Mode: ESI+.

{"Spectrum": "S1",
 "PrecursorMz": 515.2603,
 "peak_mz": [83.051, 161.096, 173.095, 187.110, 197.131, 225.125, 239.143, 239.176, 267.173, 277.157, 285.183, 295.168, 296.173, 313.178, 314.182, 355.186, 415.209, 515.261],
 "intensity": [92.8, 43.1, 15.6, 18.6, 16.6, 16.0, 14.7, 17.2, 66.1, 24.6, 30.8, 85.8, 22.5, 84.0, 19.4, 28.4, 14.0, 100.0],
 "assignment": ["", "C11H13O+", "C12H13O+", "C13H15O+", "C15H17+", "C16H17O+", "C17H19O+", "", "C19H23O+", "C20H21O+", "C19H25O2+", "C20H23O2+", "", "C20H25O3+", "", "C22H27O4+ (loss of C7H12O4)", "C24H31O6+ (loss of C5H8O2)", "C29H39O8+ (precursor)"]}
Call: Tentative composition C29H39O8+. Class: Prenol lipids. Confidence 0.80. Retention 2.2 min.

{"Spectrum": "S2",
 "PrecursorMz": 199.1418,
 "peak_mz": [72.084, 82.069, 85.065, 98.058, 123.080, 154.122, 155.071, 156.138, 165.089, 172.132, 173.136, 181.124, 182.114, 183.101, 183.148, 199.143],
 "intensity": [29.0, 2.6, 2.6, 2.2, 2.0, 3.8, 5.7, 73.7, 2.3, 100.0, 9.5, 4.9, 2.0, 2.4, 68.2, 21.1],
 "assignment": ["", "", "", "", "", "", "", "C9H18NO+ (loss of HNCO)", "", "C9H18NO2+ (loss of HCN)", "", "", "", "", "", "C10H19N2O2+ (precursor)"]}
Call: Tentative composition C10H19N2O2+. A better scan would help confirm this. Confidence 0.64. Retention 0.7 min.

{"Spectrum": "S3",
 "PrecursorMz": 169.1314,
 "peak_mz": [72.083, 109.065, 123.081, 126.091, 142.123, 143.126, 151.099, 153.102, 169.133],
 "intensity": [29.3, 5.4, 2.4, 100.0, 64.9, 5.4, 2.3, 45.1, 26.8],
 "assignment": ["", "C7H9O+ (loss of C2H8N2)", "", "C7H12NO+ (loss of C2H5N)", "C8H16NO+ (loss of HCN)", "", "", "C8H13N2O+ (loss of CH4)", "C9H17N2O+ (precursor)"]}
Call: Likely formula C9H16N2O ([M+H]+, ion C9H17N2O+). Confidence 0.81. Retention 0.6 min.

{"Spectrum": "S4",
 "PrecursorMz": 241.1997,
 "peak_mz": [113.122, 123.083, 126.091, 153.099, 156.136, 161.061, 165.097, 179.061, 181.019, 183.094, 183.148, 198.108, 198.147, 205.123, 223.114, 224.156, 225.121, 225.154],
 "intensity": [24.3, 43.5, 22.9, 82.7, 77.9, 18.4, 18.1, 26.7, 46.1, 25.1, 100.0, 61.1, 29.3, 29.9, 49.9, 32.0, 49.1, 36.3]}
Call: Tentative composition C12H25N4O+. Another ion of the same compound would help confirm this. Much of the strong signal is not assigned to this ion. Retention 0.7 min.

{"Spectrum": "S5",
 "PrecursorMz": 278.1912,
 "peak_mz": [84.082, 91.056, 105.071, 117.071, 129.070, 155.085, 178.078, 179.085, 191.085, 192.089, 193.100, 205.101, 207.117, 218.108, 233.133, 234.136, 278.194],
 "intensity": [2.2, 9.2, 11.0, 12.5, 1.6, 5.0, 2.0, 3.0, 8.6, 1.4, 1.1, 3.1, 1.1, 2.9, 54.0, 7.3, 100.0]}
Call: Precursor loses C2H7N to 233.133. Tentative formulas, best first: C20H24N+ (79% of fragment height). Top candidate: [M+H]+ of C20H23N. If C20H24N+: assigned ions: 233.133 C18H17+, 205.101 C16H13+, 191.085 C15H11+, 179.085 C14H11+, 155.085 C12H11+, 117.071 C9H9+, 105.071 C8H9+, 84.082 C5H10N+. Retention 0.8 min.

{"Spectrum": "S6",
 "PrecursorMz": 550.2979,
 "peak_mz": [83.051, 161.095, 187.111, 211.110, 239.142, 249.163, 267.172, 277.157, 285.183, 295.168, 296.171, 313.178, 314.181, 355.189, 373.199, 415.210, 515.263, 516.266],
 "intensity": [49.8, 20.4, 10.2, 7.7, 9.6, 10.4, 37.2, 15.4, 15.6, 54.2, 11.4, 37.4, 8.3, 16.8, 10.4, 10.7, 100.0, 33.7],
 "assignment": ["", "C11H13O+", "C13H15O+", "C15H15O+", "C17H19O+", "C19H21+", "C19H23O+", "C20H21O+", "C19H25O2+", "C20H23O2+", "", "C20H25O3+", "", "C22H27O4+ (loss of C7H17NO5)", "C22H29O5+ (loss of C7H15NO4)", "C24H31O6+ (loss of C5H13NO3)", "C29H39O8+ (loss of H2O + NH3)", ""]}
Call: [M+NH4]+ of C29H40O9; a weak lead is CC=C(C)C(=O)OC1C(C)=CC23OC2(CC(C)C3OC(C)=O)C(=O)C(C)C(OC(C)=O)C2C(C1O)C2(C)C or something close to it. Class: Prenol lipids. Confidence 0.51. Retention 2.3 min.
Ranked candidates for C29H40O9 [M+NH4]+: CC=C(C)C(=O)OC1C(C)=CC23OC2(CC(C)C3OC(C)=O)C(=O)C(C)C(OC(C)=O)C2C(C1O)C2(C)C (0.12); CC=C(C)C(=O)OC1C(O)C(C)=CC23OC2(CC(C)C3OC(C)=O)C(=O)C(C)C(OC(C)=O)C2C1C2(C)C (0.06); something else (0.82)

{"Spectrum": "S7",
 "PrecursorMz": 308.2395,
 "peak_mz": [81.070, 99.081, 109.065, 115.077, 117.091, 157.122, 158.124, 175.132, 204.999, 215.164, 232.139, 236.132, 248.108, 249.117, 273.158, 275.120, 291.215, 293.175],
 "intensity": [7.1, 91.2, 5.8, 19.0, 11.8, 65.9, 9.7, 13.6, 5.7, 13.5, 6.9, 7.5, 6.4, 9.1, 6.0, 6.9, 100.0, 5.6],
 "assignment": ["C6H9+", "C6H11O+", "C7H9O+ (loss of C8H25NO4)", "C6H11O2+ (loss of C9H23NO3)", "C6H13O2+ (loss of C9H21NO3)", "C9H17O2+ (loss of C6H17NO3)", "", "C9H19O3+ (loss of C6H15NO2)", "", "C12H23O3+ (loss of C3H11NO2)", "", "", "", "", "", "", "C15H31O5+ (loss of NH3)", ""]}
Call: Tentative composition C15H34NO5+. A better scan would help confirm this. Confidence 0.56. Retention 1.1 min.

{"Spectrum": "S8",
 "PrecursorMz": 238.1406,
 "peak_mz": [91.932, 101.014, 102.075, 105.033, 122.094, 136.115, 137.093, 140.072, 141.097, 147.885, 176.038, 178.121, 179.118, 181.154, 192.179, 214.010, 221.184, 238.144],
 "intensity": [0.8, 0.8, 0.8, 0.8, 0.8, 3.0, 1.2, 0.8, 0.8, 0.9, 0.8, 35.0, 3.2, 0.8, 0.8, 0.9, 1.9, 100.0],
 "assignment": ["", "", "", "", "", "", "", "", "", "", "", "C11H16NO+ (loss of C2H4O2)", "", "", "", "", "", "C13H20NO3+ (precursor)"]}
Call: Tentative composition C13H20NO3+. A better scan would help confirm this. Confidence 0.83. Retention 1.2 min.

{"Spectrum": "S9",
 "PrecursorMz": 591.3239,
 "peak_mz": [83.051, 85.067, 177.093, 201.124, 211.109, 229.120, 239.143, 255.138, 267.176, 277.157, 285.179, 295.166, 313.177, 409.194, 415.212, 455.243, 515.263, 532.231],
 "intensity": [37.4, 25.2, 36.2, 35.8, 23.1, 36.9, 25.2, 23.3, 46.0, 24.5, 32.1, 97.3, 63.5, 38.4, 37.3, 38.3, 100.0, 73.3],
 "assignment": ["C5H7O+", "", "C11H13O2+", "C9H17N2O3+", "C10H15N2O3+", "", "C17H19O+", "C17H19O2+", "C19H23O+", "", "C14H25N2O4+", "", "", "C20H29N2O7+ (loss of C11H18O2)", "C24H31O6+ (loss of C7H16N2O3)", "", "C29H39O8+ (loss of C2H8N2O)", ""]}
Call: Tentative composition C31H47N2O9+. Another ion of the same compound would help confirm this. Confidence 0.84. Retention 2.3 min.

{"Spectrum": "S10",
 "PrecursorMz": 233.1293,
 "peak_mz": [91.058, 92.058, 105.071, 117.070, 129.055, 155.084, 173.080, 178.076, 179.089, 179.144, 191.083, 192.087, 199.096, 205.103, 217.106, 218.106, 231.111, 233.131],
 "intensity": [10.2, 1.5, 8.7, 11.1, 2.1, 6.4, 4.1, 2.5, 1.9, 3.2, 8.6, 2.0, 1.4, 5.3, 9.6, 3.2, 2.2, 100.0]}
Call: Possibly a dimer of the ion at 117.070. Precursor loses C3H6 to 191.083, C6H6 to 155.084. Retention 0.8 min.

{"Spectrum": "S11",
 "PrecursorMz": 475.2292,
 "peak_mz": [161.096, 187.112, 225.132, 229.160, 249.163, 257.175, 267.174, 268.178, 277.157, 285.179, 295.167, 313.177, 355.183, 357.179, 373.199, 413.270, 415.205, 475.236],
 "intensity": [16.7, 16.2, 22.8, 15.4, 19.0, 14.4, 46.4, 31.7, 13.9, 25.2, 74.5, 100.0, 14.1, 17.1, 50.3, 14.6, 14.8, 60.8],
 "assignment": ["C11H13O+", "C13H15O+", "C9H21O6+", "C16H21O+", "C19H21+", "C14H25O4+", "C19H23O+", "", "C20H21O+ (loss of C6H14O7)", "", "C20H23O2+ (loss of C6H12O6)", "C20H25O3+ (loss of C6H10O5)", "", "", "C22H29O5+ (loss of C4H6O3)", "", "", "C26H35O8+ (precursor)"]}
Call: Tentative composition C26H35O8+. A better scan would help confirm this. Confidence 0.83. Retention 2.6 min.

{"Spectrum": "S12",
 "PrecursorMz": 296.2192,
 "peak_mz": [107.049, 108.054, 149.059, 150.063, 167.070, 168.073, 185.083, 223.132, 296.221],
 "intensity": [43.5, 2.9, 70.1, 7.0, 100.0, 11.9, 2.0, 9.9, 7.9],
 "assignment": ["C7H7O+ (loss of C10H23NO2)", "", "C9H9O2+ (loss of C8H21NO)", "", "C9H11O3+ (loss of C8H19N)", "", "", "C13H19O3+ (loss of C4H11N)", "C17H30NO3+ (precursor)"]}
Call: Tentative composition C17H30NO3+. Confidence 0.73. Retention 2.2 min.

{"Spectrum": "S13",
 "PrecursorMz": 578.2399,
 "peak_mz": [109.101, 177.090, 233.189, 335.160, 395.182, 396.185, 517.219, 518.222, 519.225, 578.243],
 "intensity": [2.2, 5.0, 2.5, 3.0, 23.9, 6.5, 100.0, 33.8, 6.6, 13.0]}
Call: Tentative formulas, best first: C32H36NO9+ (97% of fragment height). Retention 2.6 min.

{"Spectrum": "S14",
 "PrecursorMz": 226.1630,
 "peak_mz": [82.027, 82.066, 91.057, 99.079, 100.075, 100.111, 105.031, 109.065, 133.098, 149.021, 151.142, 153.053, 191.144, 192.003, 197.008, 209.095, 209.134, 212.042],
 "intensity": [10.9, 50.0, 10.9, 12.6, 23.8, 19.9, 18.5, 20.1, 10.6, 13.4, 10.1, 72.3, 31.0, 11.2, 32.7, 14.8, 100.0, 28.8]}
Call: Low-mass fragments fit 100.111 C6H14N+, 82.066 C5H8N+. Retention 1.3 min.

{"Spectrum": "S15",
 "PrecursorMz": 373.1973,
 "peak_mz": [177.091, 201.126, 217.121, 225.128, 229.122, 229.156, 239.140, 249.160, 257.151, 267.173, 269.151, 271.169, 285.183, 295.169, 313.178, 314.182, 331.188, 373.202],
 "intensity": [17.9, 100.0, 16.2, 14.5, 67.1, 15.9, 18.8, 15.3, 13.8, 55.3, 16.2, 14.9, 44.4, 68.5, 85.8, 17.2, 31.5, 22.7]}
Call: Precursor loses C2H2O to 331.188, C2H4O2 to 313.178. Tentative formulas, best first: C22H29O5+ (93% of fragment height). Retention 2.5 min.

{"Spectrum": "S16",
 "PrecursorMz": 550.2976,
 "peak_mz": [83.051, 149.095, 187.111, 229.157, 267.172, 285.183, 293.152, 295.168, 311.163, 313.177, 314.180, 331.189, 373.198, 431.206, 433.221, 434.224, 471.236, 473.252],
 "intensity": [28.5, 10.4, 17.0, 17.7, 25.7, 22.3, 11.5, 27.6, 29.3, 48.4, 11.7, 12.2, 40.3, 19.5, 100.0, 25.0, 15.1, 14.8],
 "assignment": ["C5H7O+", "C10H13O+", "C13H15O+", "C16H21O+", "C19H23O+", "C19H25O2+", "C20H21O2+", "C20H23O2+", "C20H23O3+", "C20H25O3+", "", "C20H27O4+", "C22H29O5+ (loss of C7H15NO4)", "C24H31O7+ (loss of C5H13NO2)", "C24H33O7+ (loss of C5H11NO2)", "", "C27H35O7+ (loss of C2H9NO2)", "C27H37O7+ (loss of C2H7NO2)"]}
Call: [M+NH4]+ of C29H40O9; a weak lead is CC=C(C)C(=O)OC1C(C)=CC23OC2(CC(C)C3OC(C)=O)C(=O)C(C)C(OC(C)=O)C2C(C1O)C2(C)C or something close to it. Class: Prenol lipids. Confidence 0.50. Retention 2.9 min.

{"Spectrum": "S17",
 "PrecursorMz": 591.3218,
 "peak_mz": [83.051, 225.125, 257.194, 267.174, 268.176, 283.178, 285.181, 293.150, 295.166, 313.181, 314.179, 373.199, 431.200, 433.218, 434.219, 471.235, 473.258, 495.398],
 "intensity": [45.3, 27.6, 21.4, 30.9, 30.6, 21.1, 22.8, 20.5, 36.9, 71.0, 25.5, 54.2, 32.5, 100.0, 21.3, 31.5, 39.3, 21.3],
 "assignment": ["", "", "", "C19H23O+", "C11H26NO6+", "C18H23N2O+", "", "", "", "", "C12H28NO8+", "", "C19H31N2O9+ (loss of C12H16)", "", "", "", "", ""]}
Call: Tentative composition C31H47N2O9+. Another ion of the same compound would help confirm this. Confidence 0.53. Retention 3.1 min.

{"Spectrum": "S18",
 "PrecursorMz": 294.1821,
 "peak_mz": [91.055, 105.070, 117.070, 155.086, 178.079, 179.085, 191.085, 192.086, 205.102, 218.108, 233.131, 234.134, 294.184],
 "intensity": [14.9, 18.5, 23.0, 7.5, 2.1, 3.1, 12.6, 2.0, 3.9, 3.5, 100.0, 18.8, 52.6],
 "assignment": ["C7H7+", "C8H9+ (loss of C12H15NO)", "C9H9+ (loss of C11H15NO)", "C12H11+ (loss of C8H13NO)", "", "", "C15H11+ (loss of C5H13NO)", "", "", "", "C18H17+ (loss of C2H7NO)", "", "C20H24NO+ (precursor)"]}
Call: Tentative composition C20H24NO+. Confidence 0.67. Retention 0.9 min.

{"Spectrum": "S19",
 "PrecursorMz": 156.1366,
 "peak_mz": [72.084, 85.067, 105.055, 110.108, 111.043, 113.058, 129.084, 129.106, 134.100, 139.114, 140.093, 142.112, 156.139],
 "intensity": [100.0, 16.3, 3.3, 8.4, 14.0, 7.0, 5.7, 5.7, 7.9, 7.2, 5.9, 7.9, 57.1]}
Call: Tentative composition C9H18NO+. A better scan would help confirm this. Much of the strong signal is not assigned to this ion. Retention 1.2 min.

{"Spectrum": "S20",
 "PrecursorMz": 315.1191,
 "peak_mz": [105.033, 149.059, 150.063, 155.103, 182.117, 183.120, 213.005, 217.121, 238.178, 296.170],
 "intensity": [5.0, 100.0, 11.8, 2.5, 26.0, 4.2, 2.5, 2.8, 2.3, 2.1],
 "assignment": ["C7H5O+ benzoyl", "C9H9O2+ (*CCOC(=O)c1ccccc1)", "", "", "", "", "", "", "", ""]}
Call: Likely Diethylene glycol dibenzoate, O=C(OCCOCCOC(=O)c1ccccc1)c1ccccc1 (C18H18O5, [M+H]+). A better scan would help confirm this. Confidence 0.74. Retention 2.0 min.
Ranked candidates for C18H18O5 [M+H]+: Diethylene glycol dibenzoate, O=C(OCCOCCOC(=O)c1ccccc1)c1ccccc1 (0.74); something else (0.26)

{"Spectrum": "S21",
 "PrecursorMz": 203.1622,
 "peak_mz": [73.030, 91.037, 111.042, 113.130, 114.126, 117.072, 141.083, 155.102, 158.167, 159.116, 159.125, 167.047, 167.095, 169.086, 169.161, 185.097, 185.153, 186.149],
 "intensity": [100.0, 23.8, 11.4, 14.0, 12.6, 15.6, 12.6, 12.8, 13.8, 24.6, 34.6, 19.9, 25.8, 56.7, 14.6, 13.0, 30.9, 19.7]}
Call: Low-mass fragments fit 91.037 C3H7O3+. Retention 1.6 min.

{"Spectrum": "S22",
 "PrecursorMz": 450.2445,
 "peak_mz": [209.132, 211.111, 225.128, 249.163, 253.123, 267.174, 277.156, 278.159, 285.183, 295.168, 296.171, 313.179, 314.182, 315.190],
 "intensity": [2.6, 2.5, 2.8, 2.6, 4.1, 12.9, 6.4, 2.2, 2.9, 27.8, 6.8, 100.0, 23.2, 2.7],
 "assignment": ["", "", "", "", "", "C19H23O+ (loss of C5H13NO6)", "", "", "", "", "", "C20H25O3+ (loss of C4H11NO4)", "", ""]}
Call: Likely formula C24H32O7 ([M+NH4]+, ion C24H36NO7+). Confidence 0.88. Retention 2.0 min.

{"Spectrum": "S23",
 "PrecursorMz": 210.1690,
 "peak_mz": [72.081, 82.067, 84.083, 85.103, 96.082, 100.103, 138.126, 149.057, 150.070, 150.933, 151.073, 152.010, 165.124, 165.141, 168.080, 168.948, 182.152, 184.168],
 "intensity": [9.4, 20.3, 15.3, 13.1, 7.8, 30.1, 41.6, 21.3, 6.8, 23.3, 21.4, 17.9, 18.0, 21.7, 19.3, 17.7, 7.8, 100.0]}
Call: Unassigned. Retention 1.1 min.

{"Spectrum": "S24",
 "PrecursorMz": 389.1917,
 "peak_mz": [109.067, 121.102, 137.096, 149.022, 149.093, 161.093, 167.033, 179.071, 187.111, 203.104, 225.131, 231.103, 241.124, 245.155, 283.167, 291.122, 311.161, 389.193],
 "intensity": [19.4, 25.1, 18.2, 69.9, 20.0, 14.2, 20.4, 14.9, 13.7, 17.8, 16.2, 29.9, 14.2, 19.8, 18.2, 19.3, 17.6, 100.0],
 "assignment": ["", "C9H13+", "C9H13O+", "C8H5O3+", "", "", "C8H7O4+", "C10H11O3+", "C13H15O+", "C13H15O2+ (loss of C9H14O4)", "C9H21O6+ (loss of C13H8)", "C14H15O3+ (loss of C8H14O3)", "C16H17O2+ (loss of C6H12O4)", "C16H21O2+ (loss of C6H8O4)", "C19H23O2+ (loss of C3H6O4)", "C16H19O5+ (loss of C6H10O)", "C20H23O3+ (loss of C2H6O3)", "C22H29O6+ (precursor)"]}
Call: Tentative composition C22H29O6+. A better scan would help confirm this. Confidence 0.77. Retention 2.6 min.

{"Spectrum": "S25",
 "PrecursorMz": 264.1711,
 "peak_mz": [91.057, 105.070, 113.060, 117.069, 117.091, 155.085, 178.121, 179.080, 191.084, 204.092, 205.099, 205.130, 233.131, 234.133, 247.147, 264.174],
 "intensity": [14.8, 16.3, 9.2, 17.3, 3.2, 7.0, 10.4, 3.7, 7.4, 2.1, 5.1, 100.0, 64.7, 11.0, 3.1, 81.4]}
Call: Tentative composition C19H22N+. A better scan would help confirm this. Retention 0.9 min.

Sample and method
Source given for the study: eudicotyledons
Mass spectrometer: Maxis II q-TOF
Preparation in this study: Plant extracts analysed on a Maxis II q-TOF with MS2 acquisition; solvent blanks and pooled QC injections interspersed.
Data set: Various plant parts
